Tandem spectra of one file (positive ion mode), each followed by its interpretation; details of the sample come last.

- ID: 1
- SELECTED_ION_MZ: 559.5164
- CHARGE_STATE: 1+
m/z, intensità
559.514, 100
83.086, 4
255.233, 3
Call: Ion C34H68N2NaO2+, likely [M+Na]+ of C34H68N2O2; structure open. This ion alone may not settle the call. Confidence 0.85. Eluted at 764 s.
Peak formulas, by exact mass: 83.086 C6H11+ | 255.233 C16H31O2+ | 559.514 precursor

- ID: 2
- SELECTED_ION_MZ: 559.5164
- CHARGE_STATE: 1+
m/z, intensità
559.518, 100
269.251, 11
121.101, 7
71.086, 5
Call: Ion C34H68N2NaO2+, likely [M+Na]+ of C34H68N2O2; structure open. This ion alone may not settle the call. Confidence 0.81. Eluted at 765 s.
Peak formulas, by exact mass: 71.086 C5H11+ | 121.101 C9H13+ | 559.518 precursor

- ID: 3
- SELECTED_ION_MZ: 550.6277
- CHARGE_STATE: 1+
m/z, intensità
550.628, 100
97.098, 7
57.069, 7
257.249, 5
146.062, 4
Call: Best ion formula, uncertain: C38H80N+. Eluted at 765 s.

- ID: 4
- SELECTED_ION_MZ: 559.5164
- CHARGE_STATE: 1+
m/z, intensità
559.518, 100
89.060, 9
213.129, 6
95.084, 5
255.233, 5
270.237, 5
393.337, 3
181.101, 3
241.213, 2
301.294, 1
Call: Best ion formula, uncertain: C34H68N2NaO2+. This ion alone may not settle the call. Confidence 0.78. Eluted at 766 s.
Peak formulas, by exact mass: 255.233 C16H31O2+ | 559.518 precursor

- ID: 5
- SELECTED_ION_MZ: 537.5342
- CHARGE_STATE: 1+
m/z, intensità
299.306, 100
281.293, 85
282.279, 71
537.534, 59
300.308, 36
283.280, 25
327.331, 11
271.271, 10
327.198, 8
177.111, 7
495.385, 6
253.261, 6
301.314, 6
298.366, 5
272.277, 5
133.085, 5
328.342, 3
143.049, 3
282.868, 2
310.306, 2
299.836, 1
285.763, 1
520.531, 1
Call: [M+H]+ of C34H68N2O2; a weak lead is N-[2-(hexadecanoylamino)ethyl]hexadecanamide, CCCCCCCCCCCCCCCC(=O)NCCNC(=O)CCCCCCCCCCCCCCC or something close to it. A better scan would help confirm this. Confidence 0.63. Eluted at 766 s.
Chance of each structure for C34H68N2O2 [M+H]+: N-[2-(hexadecanoylamino)ethyl]hexadecanamide, CCCCCCCCCCCCCCCC(=O)NCCNC(=O)CCCCCCCCCCCCCCC: 0.63 | something else: 0.37
Peak formulas, by exact mass: 281.293 C18H37N2+ | 282.279 C18H36NO+ | 299.306 C18H39N2O+ | 537.534 precursor

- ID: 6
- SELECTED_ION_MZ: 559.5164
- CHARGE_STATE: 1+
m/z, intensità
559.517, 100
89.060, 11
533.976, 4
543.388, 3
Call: [M+Na]+ of C34H68N2O2; a weak lead is N-[2-(hexadecanoylamino)ethyl]hexadecanamide, CCCCCCCCCCCCCCCC(=O)NCCNC(=O)CCCCCCCCCCCCCCC or something close to it. This ion alone may not settle the call. Confidence 0.51. Eluted at 767 s.

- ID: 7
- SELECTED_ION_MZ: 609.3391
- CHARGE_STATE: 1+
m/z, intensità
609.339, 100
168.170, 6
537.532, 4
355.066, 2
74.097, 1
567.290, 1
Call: Best ion formula, uncertain: C34H50NaO8+. A better scan would help confirm this. Eluted at 767 s.

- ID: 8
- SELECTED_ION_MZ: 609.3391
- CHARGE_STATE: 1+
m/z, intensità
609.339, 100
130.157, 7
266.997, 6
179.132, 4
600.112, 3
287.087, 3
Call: Best ion formula, uncertain: C34H50NaO8+. A better scan would help confirm this. Eluted at 767 s.

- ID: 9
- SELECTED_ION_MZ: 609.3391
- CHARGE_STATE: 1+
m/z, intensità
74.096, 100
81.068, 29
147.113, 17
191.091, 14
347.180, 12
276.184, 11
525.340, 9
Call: Best ion formula, uncertain: C34H50NaO8+. A better scan would help confirm this. Eluted at 768 s.

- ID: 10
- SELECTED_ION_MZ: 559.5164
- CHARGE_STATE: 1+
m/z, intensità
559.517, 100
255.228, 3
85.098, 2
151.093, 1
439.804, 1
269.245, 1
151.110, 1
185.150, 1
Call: The ion is C34H68N2NaO2+. This ion alone may not settle the call. Eluted at 768 s.

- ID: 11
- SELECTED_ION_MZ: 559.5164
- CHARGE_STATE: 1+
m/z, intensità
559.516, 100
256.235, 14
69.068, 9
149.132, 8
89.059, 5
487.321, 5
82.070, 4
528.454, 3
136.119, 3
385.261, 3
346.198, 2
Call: Best ion formula, uncertain: C34H68N2NaO2+. This ion alone may not settle the call. Eluted at 768 s.

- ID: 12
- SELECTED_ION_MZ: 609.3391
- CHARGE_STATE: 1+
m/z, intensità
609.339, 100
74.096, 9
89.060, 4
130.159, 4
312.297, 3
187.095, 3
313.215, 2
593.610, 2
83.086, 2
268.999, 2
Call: Best ion formula, uncertain: C34H50NaO8+. A better scan would help confirm this. Eluted at 769 s.

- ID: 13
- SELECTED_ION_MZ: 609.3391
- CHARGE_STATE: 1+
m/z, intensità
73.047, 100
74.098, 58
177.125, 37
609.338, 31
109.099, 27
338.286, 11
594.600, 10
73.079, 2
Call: Best ion formula, uncertain: C34H50NaO8+. A better scan would help confirm this. Some main peaks are unassigned, so the spectrum may be mixed. Eluted at 769 s.

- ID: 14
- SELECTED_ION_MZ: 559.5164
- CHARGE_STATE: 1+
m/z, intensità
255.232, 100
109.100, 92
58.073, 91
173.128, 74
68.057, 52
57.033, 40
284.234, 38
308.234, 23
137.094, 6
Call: [M+Na]+ of C34H68N2O2; a weak lead is N-[2-(hexadecanoylamino)ethyl]hexadecanamide, CCCCCCCCCCCCCCCC(=O)NCCNC(=O)CCCCCCCCCCCCCCC or something close to it. This ion alone may not settle the call. Confidence 0.62. Eluted at 770 s.
Peak formulas, by exact mass: 57.033 C3H5O+ | 109.100 C8H13+ | 137.094 C7H14NaO+ | 173.128 C8H17N2O2+ | 255.232 C16H31O2+

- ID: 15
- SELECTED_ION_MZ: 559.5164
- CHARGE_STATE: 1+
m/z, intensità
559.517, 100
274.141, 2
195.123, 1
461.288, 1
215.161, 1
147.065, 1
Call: The ion is C34H68N2NaO2+. This ion alone may not settle the call. Eluted at 771 s.

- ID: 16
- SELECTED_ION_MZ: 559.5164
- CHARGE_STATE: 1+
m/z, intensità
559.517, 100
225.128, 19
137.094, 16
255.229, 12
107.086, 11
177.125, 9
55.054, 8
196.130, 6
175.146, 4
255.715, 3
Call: Ion C34H68N2NaO2+, likely [M+Na]+ of C34H68N2O2; structure open. This ion alone may not settle the call. Confidence 0.70. Eluted at 771 s.
Peak formulas, by exact mass: 55.054 C4H7+ | 107.086 C8H11+ | 137.094 C7H14NaO+ | 177.125 C10H18NaO+ | 196.130 C9H19NNaO2+ | 559.517 precursor

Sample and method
Source: Tunicata
Mass spectrometer: 6545 Q-TOF LC/MS
Preparation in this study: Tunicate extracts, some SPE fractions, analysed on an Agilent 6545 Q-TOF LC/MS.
Material: tunicate
Method: Agilent 6545 Q-TOF LC/MS
Title: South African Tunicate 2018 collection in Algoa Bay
